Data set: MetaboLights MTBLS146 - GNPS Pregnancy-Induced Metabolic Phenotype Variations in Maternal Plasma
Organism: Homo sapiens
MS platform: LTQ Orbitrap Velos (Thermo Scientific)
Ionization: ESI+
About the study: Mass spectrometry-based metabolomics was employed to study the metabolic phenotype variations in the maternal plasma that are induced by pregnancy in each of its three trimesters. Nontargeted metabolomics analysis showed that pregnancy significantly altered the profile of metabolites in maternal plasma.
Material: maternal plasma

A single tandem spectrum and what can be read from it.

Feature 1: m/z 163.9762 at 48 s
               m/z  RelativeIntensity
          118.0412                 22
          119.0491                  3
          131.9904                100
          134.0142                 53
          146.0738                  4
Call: Reads as inorganic or metal-containing ion. This scan alone may not settle the call.
